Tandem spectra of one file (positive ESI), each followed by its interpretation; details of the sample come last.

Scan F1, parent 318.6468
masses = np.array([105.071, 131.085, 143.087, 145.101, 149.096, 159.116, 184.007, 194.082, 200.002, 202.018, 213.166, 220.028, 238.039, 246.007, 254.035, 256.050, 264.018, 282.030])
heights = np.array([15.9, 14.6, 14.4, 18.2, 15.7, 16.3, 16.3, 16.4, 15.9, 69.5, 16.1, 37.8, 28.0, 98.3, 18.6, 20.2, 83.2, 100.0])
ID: By mass alone: 105.071 C8H9+. Elutes at 5.9 min.

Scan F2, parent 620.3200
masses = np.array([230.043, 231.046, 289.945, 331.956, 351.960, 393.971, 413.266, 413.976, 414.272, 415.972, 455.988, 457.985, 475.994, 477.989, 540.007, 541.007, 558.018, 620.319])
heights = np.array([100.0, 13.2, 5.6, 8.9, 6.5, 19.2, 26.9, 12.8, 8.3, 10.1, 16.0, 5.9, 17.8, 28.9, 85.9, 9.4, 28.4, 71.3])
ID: Best ion formula, uncertain: C34H47NNaO8+. Another ion of the same compound would help confirm this. Much of the strong signal is not assigned to this ion. Elutes at 5.9 min.

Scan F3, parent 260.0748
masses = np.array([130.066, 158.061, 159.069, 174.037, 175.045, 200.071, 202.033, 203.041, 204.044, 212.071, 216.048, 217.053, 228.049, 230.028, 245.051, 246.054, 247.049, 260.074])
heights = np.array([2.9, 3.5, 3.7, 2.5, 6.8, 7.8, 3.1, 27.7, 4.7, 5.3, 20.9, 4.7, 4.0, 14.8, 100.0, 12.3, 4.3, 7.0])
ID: C14H14NO2S+; most likely C14H13NO2S as [M+H]+. No structure assigned. Elutes at 5.9 min.
Assigned peaks: 260.074 C14H14NO2S+ (precursor) | 245.051 C13H11NO2S+• | 230.028 C12H8NO2S+ (loss of C2H6) | 216.048 C12H10NOS+ (loss of C2H4O) | 212.071 C13H10NO2+ (loss of CH4S) | 203.041 C11H9NOS+• | 200.071 C12H10NO2+ (loss of C2H4S)

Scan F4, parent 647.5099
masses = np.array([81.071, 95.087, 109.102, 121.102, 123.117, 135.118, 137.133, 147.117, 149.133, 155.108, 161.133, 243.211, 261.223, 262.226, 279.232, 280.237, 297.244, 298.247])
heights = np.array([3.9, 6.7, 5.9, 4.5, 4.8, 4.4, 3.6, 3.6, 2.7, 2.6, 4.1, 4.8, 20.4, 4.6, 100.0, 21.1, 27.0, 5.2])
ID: Best ion formula, uncertain: C36H71O9+. Elutes at 6.1 min.
Assigned peaks: 297.244 C18H33O3+ | 279.232 C18H31O2+ | 261.223 C18H29O+ | 243.211 C18H27+ | 161.133 C12H17+ | 135.118 C10H15+ | 123.117 C9H15+ | 121.102 C9H13+ | 109.102 C8H13+ | 95.087 C7H11+

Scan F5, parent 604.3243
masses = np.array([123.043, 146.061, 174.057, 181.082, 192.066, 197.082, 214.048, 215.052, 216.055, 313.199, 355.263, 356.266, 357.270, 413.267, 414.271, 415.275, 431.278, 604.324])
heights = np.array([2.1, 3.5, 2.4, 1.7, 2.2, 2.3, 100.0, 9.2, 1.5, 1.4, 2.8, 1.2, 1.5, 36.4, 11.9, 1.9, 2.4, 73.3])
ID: Best ion formula, uncertain: C34H47NNaO7+. Elutes at 6.2 min.
Structure candidates for C34H47NO7 [M+Na]+, most likely first: CC(CCC(=O)O)C1CCC2C3C(O)CC4CC(OC(=O)CC5C(=O)Nc6ccccc65)CCC4(C)C3CC(O)C12C (in silico) 23% | something else 77%
Assigned peaks: 604.324 C34H47NNaO7+ (precursor) | 413.267 C24H38NaO4+ | 214.048 C10H9NNaO3+

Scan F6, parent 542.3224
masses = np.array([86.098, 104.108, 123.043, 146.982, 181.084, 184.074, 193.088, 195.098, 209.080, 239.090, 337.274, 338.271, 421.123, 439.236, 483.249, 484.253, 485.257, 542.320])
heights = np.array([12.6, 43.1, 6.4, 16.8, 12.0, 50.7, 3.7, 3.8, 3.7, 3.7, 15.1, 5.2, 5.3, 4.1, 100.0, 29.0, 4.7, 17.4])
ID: Likely the lipid LPC 18:2 (C26H50NO7P, [M+Na]+). Elutes at 6.4 min.
Assigned peaks: 483.249 C23H41NaO7P+ (loss of C3H9N) | 338.271 C20H36NO3+ | 181.084 C8H14NaO3+ | 146.982 C2H5NaO4P+ | 123.043 C5H8NaO2+ | 104.108 C5H14NO+ | 86.098 C5H12N+

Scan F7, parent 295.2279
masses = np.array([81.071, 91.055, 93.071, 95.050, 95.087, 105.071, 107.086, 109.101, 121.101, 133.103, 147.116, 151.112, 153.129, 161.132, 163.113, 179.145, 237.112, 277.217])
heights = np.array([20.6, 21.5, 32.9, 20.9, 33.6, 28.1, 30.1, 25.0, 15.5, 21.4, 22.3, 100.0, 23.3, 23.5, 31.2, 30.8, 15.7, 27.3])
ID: C18H31O3+; most likely C18H30O3 as [M+H]+. No structure assigned. Elutes at 6.8 min.
Assigned peaks: 277.217 C18H29O2+ (loss of H2O) | 163.113 C11H15O+ | 161.132 C12H17+ | 153.129 C10H17O+ | 151.112 C10H15O+ | 109.101 C8H13+ | 107.086 C8H11+ | 105.071 C8H9+ | 95.050 C6H7O+ | 93.071 C7H9+ | 91.055 C7H7+ | 81.071 C6H9+

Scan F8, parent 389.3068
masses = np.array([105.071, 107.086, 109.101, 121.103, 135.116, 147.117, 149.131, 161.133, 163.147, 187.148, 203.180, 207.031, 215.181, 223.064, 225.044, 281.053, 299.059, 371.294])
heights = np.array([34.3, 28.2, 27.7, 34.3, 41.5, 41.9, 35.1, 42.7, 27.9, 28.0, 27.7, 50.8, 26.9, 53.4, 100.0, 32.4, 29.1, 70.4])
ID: By mass alone: 161.133 C12H17+, 147.117 C11H15+, 121.103 C9H13+, 109.101 C8H13+, 107.086 C8H11+, 105.071 C8H9+. Elutes at 7.0 min.

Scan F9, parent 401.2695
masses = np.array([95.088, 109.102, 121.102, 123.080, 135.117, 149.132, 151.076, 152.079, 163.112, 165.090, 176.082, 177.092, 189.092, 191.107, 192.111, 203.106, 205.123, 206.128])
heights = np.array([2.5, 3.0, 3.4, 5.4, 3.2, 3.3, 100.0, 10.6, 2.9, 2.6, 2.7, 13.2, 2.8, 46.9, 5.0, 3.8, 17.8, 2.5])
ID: Tentatively 11'-carboxy-gamma-tocotrienol, CC(=CCCC1(C)CCc2cc(O)c(C)c(C)c2O1)CCC=C(C)CCC(=O)O (C25H36O4, [M+H]+). Likely class: Prenol lipids. Elutes at 7.1 min.
Structure candidates for C25H36O4 [M+H]+, most likely first: 11'-carboxy-gamma-tocotrienol, CC(=CCCC1(C)CCc2cc(O)c(C)c(C)c2O1)CCC=C(C)CCC(=O)O 57% | something else 43%
Assigned peaks: 205.123 C13H17O2+ | 191.107 C12H15O2+ | 177.092 C11H13O2+ | 151.076 C9H11O2+

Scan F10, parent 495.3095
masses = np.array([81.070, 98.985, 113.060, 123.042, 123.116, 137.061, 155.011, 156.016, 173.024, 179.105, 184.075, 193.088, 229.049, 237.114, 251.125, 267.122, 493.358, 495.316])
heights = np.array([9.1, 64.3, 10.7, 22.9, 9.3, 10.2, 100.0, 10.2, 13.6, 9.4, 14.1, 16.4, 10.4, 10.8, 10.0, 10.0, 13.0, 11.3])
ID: C24H48O8P+; most likely C24H47O8P as [M+H]+. No structure assigned. Likely class: Glycerophospholipids. A better scan would help confirm this. Elutes at 7.1 min.
Assigned peaks: 495.316 C24H48O8P+ (precursor) | 267.122 C14H19O5+ | 237.114 C13H17O4+ | 193.088 C11H13O3+ | 155.011 C3H8O5P+ | 137.061 C8H9O2+ | 123.116 C9H15+ | 113.060 C6H9O2+ | 98.985 H4O4P+ | 81.070 C6H9+

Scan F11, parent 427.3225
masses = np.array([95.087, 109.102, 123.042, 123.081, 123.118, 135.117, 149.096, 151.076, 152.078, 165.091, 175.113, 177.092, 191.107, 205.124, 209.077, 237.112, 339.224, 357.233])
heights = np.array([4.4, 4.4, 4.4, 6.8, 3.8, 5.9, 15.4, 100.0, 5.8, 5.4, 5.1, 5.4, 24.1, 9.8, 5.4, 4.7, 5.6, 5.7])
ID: Best ion formula, uncertain: C28H43O3+. Likely class: Prenol lipids. Elutes at 7.2 min.
Structure candidates for C28H42O3 [M+H]+, most likely first: 13'-Hydroxy-gamma-tocotrienol, CC(=CCCC(C)=CCCC(C)=CCCC1(C)CCc2cc(O)c(C)c(C)c2O1)CO 30% | something else 70%
Assigned peaks: 205.124 C13H17O2+ | 191.107 C12H15O2+ | 177.092 C11H13O2+ | 175.113 C12H15O+ | 151.076 C9H11O2+ | 149.096 C10H13O+ | 135.117 C10H15+ | 123.081 C8H11O+ | 109.102 C8H13+ | 95.087 C7H11+

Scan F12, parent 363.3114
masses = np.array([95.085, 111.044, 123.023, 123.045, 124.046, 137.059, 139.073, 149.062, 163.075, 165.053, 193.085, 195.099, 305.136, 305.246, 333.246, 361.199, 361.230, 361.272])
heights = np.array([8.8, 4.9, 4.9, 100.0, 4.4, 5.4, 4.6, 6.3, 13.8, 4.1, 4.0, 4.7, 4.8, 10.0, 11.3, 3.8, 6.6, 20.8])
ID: Best ion formula, uncertain: C20H43O5+. This spectrum alone may not be enough to confirm it. Elutes at 7.4 min.

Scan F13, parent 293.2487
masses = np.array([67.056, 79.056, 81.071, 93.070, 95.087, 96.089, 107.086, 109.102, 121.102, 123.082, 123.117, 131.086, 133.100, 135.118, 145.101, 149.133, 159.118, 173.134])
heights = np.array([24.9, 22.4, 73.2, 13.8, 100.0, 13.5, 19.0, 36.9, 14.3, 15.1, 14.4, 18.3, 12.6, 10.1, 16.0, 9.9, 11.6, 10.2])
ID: A weak lead: FA 18:3 methyl ester, C19H32O2, [M+H]+. Elutes at 7.4 min.
Assigned peaks: 159.118 C12H15+ | 149.133 C11H17+ | 145.101 C11H13+ | 135.118 C10H15+ | 131.086 C10H11+ | 123.117 C9H15+ | 123.082 C8H11O+ | 121.102 C9H13+ | 109.102 C8H13+ | 107.086 C8H11+ | 95.087 C7H11+ | 93.070 C7H9+ | 81.071 C6H9+ | 67.056 C5H7+

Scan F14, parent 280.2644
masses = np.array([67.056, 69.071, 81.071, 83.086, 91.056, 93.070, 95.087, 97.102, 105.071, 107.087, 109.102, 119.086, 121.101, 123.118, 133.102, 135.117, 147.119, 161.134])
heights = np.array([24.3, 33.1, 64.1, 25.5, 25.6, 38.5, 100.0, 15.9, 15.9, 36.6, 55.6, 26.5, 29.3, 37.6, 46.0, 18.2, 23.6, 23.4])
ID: A weak lead: FA 18:2 amide, C18H33NO, [M+H]+. Elutes at 7.5 min.
Assigned peaks: 135.117 C10H15+ | 133.102 C10H13+ | 123.118 C9H15+ | 121.101 C9H13+ | 119.086 C9H11+ | 109.102 C8H13+ | 107.087 C8H11+ | 105.071 C8H9+ | 97.102 C7H13+ | 95.087 C7H11+ | 93.070 C7H9+ | 91.056 C7H7+ | 83.086 C6H11+ | 81.071 C6H9+ | 69.071 C5H9+ | 67.056 C5H7+

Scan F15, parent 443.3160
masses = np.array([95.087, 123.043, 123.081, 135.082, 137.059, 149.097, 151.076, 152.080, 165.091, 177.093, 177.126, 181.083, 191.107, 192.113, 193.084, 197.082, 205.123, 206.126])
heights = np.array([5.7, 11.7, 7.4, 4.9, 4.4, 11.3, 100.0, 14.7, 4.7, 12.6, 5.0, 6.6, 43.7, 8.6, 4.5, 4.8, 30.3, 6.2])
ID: [M+H]+ of C28H42O4; a weak lead is CC(=CCCC1(C)CCc2c(C)c(O)cc(C)c2O1)CCC=C(C)CCCC(C)C(=O)O or something close to it. Likely class: Prenol lipids. Elutes at 7.8 min.
Structure candidates for C28H42O4 [M+H]+, most likely first: CC(=CCCC1(C)CCc2c(C)c(O)cc(C)c2O1)CCC=C(C)CCCC(C)C(=O)O 8% | COc1cc(C)c2c(c1)CCC(C)(CCC=C(C)CCC=C(C)CCCC(C)C(=O)O)O2 8% | CC(=CCCC1(C)CCc2cc(O)c(C)c(C)c2O1)CCC=C(C)CCCC(C)C(=O)O (in silico) 7% | COC(=O)C(C)CCCC(C)=CCCC(C)=CCCC1(C)CCc2cc(O)cc(C)c2O1 4% | something else 73%
Assigned peaks: 205.123 C13H17O2+ | 197.082 C10H13O4+ | 191.107 C12H15O2+ | 177.093 C11H13O2+ | 165.091 C10H13O2+ | 151.076 C9H11O2+ | 149.097 C10H13O+ | 135.082 C9H11O+ | 123.081 C8H11O+ | 95.087 C7H11+

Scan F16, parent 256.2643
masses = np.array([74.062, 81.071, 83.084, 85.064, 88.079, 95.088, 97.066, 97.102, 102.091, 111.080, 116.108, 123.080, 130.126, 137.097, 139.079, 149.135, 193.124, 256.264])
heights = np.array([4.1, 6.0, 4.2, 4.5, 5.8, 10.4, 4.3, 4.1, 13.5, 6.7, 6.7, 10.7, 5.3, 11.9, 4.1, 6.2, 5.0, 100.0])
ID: C16H34NO+; most likely C16H33NO as [M+H]+. No structure assigned. Elutes at 7.8 min.

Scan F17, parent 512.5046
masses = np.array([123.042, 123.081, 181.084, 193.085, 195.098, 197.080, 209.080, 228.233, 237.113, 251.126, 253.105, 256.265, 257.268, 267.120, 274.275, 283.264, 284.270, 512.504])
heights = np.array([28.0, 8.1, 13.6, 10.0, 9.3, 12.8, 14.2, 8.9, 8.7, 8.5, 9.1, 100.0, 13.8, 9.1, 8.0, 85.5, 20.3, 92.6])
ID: Best ion formula, uncertain: C32H66NO3+. Elutes at 9.1 min.
Assigned peaks: 512.504 C32H66NO3+ (precursor) | 283.264 C18H35O2+ | 274.275 C16H36NO2+ | 256.265 C16H34NO+ | 228.233 C14H30NO+ | 123.081 C8H11O+

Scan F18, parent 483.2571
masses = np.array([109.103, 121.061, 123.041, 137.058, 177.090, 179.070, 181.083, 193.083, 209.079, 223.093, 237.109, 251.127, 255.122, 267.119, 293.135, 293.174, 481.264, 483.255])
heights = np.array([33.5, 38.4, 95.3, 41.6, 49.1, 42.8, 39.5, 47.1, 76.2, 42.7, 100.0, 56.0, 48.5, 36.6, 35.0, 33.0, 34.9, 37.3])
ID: Best ion formula, uncertain: C23H40NaO9+. A better scan would help confirm this. Elutes at 9.3 min.
Assigned peaks: 483.255 C23H40NaO9+ (precursor) | 293.174 C15H26NaO4+ | 293.135 C14H22NaO5+ | 251.127 C12H20NaO4+ | 209.079 C9H14NaO4+ | 179.070 C8H12NaO3+ | 177.090 C9H14NaO2+ | 137.058 C6H10NaO2+ | 123.041 C5H8NaO2+ | 109.103 C8H13+

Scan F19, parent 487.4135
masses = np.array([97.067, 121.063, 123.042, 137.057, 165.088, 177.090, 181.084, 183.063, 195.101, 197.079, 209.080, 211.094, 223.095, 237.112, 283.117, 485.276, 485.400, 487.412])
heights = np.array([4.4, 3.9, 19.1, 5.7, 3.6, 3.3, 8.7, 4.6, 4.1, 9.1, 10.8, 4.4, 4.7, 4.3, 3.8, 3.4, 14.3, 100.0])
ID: Not annotated. Elutes at 9.4 min.

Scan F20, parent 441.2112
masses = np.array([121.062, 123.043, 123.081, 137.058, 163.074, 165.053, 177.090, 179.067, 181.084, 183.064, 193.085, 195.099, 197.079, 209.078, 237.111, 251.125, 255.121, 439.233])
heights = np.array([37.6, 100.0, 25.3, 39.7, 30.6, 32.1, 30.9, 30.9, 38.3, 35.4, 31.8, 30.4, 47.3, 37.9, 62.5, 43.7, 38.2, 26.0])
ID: C20H34NaO9+; most likely C20H34O9 as [M+Na]+. No structure assigned. Elutes at 9.8 min.
Assigned peaks: 255.121 C11H20NaO5+ | 251.125 C12H20NaO4+ | 237.111 C11H18NaO4+ | 209.078 C9H14NaO4+ | 197.079 C8H14NaO4+ | 193.085 C9H14NaO3+ | 183.064 C7H12NaO4+ | 181.084 C8H14NaO3+ | 177.090 C9H14NaO2+ | 165.053 C7H10NaO3+ | 163.074 C8H12NaO2+ | 137.058 C6H10NaO2+ | 123.081 C8H11O+ | 123.043 C5H8NaO2+ | 121.062 C6H10NaO+

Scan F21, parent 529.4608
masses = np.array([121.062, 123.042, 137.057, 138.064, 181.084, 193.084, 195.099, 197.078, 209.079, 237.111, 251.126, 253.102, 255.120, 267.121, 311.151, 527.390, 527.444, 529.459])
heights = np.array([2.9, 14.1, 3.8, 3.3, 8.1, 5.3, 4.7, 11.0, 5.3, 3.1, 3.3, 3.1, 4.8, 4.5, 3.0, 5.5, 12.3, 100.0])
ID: No annotation. Elutes at 9.9 min.

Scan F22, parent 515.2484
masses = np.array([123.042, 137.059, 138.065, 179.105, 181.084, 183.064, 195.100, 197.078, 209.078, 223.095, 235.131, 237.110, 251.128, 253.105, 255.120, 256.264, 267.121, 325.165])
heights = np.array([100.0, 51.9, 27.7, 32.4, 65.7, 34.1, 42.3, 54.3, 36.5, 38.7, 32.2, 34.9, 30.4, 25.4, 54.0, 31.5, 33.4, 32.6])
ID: Best ion formula, uncertain: C21H35N6O9+. This spectrum alone may not be enough to confirm it. Elutes at 10.0 min.
Assigned peaks: 223.095 C8H11N6O2+ | 197.078 C5H13N2O6+ | 195.100 C7H11N6O+ | 179.105 C7H11N6+

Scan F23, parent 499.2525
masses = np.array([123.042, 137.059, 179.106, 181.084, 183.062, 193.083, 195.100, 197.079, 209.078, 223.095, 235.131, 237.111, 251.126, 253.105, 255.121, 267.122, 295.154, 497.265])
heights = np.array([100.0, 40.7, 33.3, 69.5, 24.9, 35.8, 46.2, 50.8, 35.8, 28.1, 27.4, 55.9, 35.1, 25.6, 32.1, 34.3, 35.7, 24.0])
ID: Best ion formula, uncertain: C23H40NaO10+. A better scan would help confirm this. Elutes at 10.1 min.
Assigned peaks: 267.122 C12H20NaO5+ | 255.121 C11H20NaO5+ | 253.105 C11H18NaO5+ | 251.126 C12H20NaO4+ | 237.111 C11H18NaO4+ | 235.131 C12H20NaO3+ | 223.095 C10H16NaO4+ | 209.078 C9H14NaO4+ | 197.079 C8H14NaO4+ | 195.100 C9H16NaO3+ | 181.084 C8H14NaO3+ | 179.106 C9H16NaO2+ | 137.059 C6H10NaO2+ | 123.042 C5H8NaO2+

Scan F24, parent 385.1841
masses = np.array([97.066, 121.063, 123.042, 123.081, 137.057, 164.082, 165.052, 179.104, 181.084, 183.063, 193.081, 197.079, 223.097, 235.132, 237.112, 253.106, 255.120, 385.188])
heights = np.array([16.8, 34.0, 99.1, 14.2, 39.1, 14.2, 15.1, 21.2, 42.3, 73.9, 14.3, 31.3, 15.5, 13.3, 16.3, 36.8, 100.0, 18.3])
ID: Best ion formula, uncertain: C17H30NaO8+. Elutes at 10.2 min.
Assigned peaks: 385.188 C17H30NaO8+ (precursor) | 255.120 C11H20NaO5+ | 253.106 C11H18NaO5+ | 237.112 C11H18NaO4+ | 235.132 C12H20NaO3+ | 197.079 C8H14NaO4+ | 183.063 C7H12NaO4+ | 181.084 C8H14NaO3+ | 165.052 C7H10NaO3+ | 123.081 C8H11O+ | 123.042 C5H8NaO2+ | 121.063 C6H10NaO+ | 97.066 C6H9O+

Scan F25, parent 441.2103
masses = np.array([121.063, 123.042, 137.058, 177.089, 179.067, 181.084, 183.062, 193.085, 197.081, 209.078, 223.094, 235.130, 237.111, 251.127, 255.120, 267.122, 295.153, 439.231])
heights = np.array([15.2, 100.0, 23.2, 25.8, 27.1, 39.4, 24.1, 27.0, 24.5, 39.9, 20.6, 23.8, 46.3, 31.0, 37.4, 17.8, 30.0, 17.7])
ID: C20H34NaO9+; most likely C20H34O9 as [M+Na]+. No structure assigned. A better scan would help confirm this. Elutes at 10.3 min.
Assigned peaks: 295.153 C14H24NaO5+ | 267.122 C12H20NaO5+ | 255.120 C11H20NaO5+ | 251.127 C12H20NaO4+ | 237.111 C11H18NaO4+ | 235.130 C12H20NaO3+ | 209.078 C9H14NaO4+ | 193.085 C9H14NaO3+ | 181.084 C8H14NaO3+ | 177.089 C9H14NaO2+ | 137.058 C6H10NaO2+ | 123.042 C5H8NaO2+ | 121.063 C6H10NaO+

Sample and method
Species: Mus musculus
Mass spectrometer: maXis
Preparation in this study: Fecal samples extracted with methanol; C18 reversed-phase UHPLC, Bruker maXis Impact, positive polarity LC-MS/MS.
Extract: methanol
Method: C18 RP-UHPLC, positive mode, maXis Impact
Material: feces
Study: SEED Mouse Fecal
Keywords: mouse, fecal, SEED
